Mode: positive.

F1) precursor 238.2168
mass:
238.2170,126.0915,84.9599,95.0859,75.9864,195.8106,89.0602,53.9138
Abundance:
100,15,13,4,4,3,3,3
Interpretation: Ion formula probably C15H28NO+. Eluted at 327 s.

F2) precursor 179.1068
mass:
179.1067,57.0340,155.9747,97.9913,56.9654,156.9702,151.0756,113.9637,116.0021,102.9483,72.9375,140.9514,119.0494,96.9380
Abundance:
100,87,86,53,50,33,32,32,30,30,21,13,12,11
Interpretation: The ion is C11H15O2+. This scan alone may not settle the call. Eluted at 303 s.

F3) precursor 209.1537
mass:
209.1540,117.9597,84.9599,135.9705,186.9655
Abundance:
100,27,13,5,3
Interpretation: Likely inorganic or metal-containing ion. Confidence 0.80. Eluted at 341 s.

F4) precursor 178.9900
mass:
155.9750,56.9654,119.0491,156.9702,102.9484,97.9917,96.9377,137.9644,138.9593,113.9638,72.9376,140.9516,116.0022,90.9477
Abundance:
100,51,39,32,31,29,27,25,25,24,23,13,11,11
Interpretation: Likely inorganic or metal-containing ion. Confidence 0.80. Eluted at 324 s.

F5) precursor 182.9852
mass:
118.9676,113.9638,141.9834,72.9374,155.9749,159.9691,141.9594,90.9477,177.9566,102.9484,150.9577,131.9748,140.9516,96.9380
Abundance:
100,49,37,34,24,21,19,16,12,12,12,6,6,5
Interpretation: Likely inorganic or metal-containing ion. Confidence 0.80. Eluted at 307 s.

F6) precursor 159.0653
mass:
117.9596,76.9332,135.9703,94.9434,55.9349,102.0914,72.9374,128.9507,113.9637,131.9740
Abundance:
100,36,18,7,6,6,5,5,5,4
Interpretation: Likely inorganic or metal-containing ion. Confidence 0.80. Eluted at 335 s.

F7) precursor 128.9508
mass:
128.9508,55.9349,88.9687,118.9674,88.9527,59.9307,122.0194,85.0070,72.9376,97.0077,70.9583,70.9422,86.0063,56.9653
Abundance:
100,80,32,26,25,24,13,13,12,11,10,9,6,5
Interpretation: Likely inorganic or metal-containing ion. Confidence 0.80. Eluted at 321 s.

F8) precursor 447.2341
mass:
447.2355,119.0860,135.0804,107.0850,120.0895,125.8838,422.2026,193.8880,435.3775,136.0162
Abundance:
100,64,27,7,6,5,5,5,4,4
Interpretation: Small ions: 135.0804 C9H11O+, 119.0860 C9H11+. Tentative formulas, best first: C20H35N2O9+, score 0.11. Eluted at 335 s.

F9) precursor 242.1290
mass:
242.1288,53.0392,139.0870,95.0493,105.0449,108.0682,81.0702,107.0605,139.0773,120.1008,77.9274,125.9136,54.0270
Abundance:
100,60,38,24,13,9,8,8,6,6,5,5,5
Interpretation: C14H16N3O+; most likely C14H15N3O as [M+H]+. No structure assigned. Confidence 0.79. Eluted at 336 s.
Fragment ions: 53.0392 C4H5+ | 81.0702 C6H9+ | 95.0493 C6H7O+ | 105.0449 C6H5N2+ | 107.0605 C6H7N2+ | 108.0682 C6H8N2+• | 139.0870 C7H11N2O+ | 242.1288 C14H16N3O+ (precursor)

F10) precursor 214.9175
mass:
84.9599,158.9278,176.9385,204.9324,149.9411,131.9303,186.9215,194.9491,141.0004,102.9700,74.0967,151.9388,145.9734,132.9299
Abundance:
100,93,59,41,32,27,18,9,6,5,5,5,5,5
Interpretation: Likely inorganic or metal-containing ion. Confidence 0.80. Eluted at 309 s.

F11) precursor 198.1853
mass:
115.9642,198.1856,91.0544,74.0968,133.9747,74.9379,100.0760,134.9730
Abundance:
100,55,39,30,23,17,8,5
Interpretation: Ion formula probably C12H24NO+. Much of the strong signal is not assigned to this ion. Eluted at 330 s.

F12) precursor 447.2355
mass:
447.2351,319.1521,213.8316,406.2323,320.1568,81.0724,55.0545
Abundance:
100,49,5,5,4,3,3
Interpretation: Ion formula probably C23H36NaO7+. Confidence 0.86. Eluted at 305 s.
Fragment ions: 55.0545 C4H7+ | 319.1521 C16H24NaO5+ | 447.2351 C23H36NaO7+ (precursor)
Possible structures for C23H36O7 [M+Na]+ (probability): 10% CCC(O)c1cc(OCCCC(C)(C)C(=O)O)ccc1OCCCC(C)(C)C(=O)O | 90% not listed

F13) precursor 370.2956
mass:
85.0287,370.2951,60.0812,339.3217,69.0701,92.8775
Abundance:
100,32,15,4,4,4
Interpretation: C21H40NO4+; most likely C21H40NO4 as [M]+. No structure assigned. Likely class: Fatty Acyls. Confidence 0.86. Eluted at 337 s.
Fragment ions: 60.0812 C3H10N+ | 69.0701 C5H9+ | 85.0287 C4H5O2+ | 370.2951 C21H40NO4+ (precursor)

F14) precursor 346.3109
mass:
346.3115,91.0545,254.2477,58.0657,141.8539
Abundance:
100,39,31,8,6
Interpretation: Tentatively CC(=O)CCCCCCCCCCCC[N+](C)(C)Cc1ccccc1 or a related isomer (C23H40NO, [M]+). Likely class: Benzene and substituted derivatives. Confidence 0.62. Eluted at 319 s.
Fragment ions: 58.0657 C3H8N+ | 91.0545 C7H7+ | 254.2477 C16H32NO+ | 346.3115 C23H40NO+ (precursor)
Possible structures for C23H40NO [M]+ (probability): 62% CC(=O)CCCCCCCCCCCC[N+](C)(C)Cc1ccccc1 | 38% not listed

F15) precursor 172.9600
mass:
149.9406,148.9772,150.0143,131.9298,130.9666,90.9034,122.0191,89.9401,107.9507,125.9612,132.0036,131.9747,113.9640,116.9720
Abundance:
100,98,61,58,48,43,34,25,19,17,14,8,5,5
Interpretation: Likely inorganic or metal-containing ion. Confidence 0.80. Eluted at 322 s.

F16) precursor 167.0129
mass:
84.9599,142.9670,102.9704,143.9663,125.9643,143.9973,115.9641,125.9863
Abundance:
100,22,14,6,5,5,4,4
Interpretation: Likely inorganic or metal-containing ion. Confidence 0.80. Eluted at 304 s.

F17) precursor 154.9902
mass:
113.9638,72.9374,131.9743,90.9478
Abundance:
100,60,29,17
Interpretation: Likely inorganic or metal-containing ion. Confidence 0.80. Eluted at 313 s.

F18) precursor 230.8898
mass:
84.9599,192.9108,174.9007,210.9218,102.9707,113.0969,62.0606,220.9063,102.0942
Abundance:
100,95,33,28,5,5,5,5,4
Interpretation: Likely inorganic or metal-containing ion. Confidence 0.80. Eluted at 317 s.

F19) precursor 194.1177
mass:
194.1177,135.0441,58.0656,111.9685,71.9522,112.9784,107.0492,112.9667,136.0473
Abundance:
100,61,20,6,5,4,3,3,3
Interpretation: C11H16NO2+; most likely C11H16NO2 as [M]+. No structure assigned. Confidence 0.80. Eluted at 311 s.
Fragment ions: 58.0656 C3H8N+ | 107.0492 C7H7O+ | 135.0441 C8H7O2+ | 194.1177 C11H16NO2+ (precursor)
Possible structures for C11H16NO2 [M]+ (probability): 48% (4-carboxyphenyl)methyl-trimethylazanium, C[N+](C)(C)Cc1ccc(C(=O)O)cc1 | 3% (3-carboxyphenyl)methyl-trimethylazanium, C[N+](C)(C)Cc1cccc(C(=O)O)c1 | 49% not listed

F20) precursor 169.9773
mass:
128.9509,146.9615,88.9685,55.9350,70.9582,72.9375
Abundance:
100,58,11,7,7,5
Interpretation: Likely inorganic or metal-containing ion. Confidence 0.80. Eluted at 318 s.

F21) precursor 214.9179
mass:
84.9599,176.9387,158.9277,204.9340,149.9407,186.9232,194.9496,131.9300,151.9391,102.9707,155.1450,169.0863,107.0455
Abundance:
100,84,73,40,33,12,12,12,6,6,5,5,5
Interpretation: Likely inorganic or metal-containing ion. Confidence 0.80. Eluted at 340 s.

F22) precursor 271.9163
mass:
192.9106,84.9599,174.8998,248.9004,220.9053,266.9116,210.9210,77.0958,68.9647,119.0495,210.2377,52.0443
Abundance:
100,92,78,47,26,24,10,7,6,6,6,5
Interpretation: Likely inorganic or metal-containing ion. Confidence 0.80. Eluted at 303 s.

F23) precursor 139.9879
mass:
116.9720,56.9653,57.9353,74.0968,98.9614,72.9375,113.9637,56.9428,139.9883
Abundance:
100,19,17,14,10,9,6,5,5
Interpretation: Likely inorganic or metal-containing ion. Confidence 0.80. Eluted at 332 s.

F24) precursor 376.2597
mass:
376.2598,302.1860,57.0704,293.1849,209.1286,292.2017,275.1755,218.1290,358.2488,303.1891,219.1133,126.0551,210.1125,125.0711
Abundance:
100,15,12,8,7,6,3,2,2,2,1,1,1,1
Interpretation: [M+H]+ of C21H33N3O3, probably CC(C)(C)C(=O)Nc1cc(NC(=O)C(C)(C)C)cc(NC(=O)C(C)(C)C)c1. Likely class: Benzene and substituted derivatives. Confidence 0.75. Eluted at 320 s.
Fragment ions: 57.0704 C4H9+ (*C(C)(C)C) | 125.0711 C6H9N2O+ | 126.0551 C6H8NO2+ | 209.1286 C11H17N2O2+ | 210.1125 C11H16NO3+ | 218.1290 C12H16N3O+ | 219.1133 C12H15N2O2+ | 275.1755 C16H23N2O2+ (*c1cc(NC(=O)C(C)(C)C)cc(NC(=O)C(C)(C)C)c1) | 292.2017 C16H26N3O2+ (*Nc1cc(NC(=O)C(C)(C)C)cc(NC(=O)C(C)(C)C)c1) | 302.1860 C17H24N3O2+ | 358.2488 C21H32N3O2+ | 376.2598 C21H34N3O3+ (precursor)
Possible structures for C21H33N3O3 [M+H]+ (probability): 75% CC(C)(C)C(=O)Nc1cc(NC(=O)C(C)(C)C)cc(NC(=O)C(C)(C)C)c1 | 25% not listed

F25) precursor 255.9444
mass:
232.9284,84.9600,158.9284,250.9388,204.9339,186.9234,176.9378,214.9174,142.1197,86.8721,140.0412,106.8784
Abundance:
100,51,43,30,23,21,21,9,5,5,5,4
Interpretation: Likely inorganic or metal-containing ion. Confidence 0.80. Eluted at 319 s.

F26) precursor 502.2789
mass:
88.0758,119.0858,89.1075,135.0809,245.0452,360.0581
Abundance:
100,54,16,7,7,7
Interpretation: Small ions: 135.0809 C9H11O+, 119.0858 C9H11+, 89.1075 C4H13N2+, 88.0758 C4H10NO+. Eluted at 334 s.

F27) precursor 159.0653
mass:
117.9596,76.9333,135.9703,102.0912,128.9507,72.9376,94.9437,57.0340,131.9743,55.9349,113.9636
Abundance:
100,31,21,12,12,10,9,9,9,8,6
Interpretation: Ion formula probably C7H11O4+. This scan alone may not settle the call. Much of the strong signal is not assigned to this ion. Eluted at 303 s.

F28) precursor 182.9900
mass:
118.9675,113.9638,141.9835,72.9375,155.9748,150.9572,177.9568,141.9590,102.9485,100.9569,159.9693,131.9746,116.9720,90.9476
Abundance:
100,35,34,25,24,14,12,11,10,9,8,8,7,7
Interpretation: Likely inorganic or metal-containing ion. Confidence 0.80. Eluted at 337 s.

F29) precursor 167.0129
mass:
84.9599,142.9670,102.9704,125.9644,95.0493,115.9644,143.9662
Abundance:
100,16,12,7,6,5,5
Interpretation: Likely inorganic or metal-containing ion. Confidence 0.80. Eluted at 336 s.

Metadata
Source: Mus musculus
Acquired on: Q Exactive
Preparation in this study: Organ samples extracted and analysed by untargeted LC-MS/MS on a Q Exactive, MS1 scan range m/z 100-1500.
Material: heart
Sex: female
Title: ABX 3D Mouse Plates 22-28
Keywords: 3DMouse
Repository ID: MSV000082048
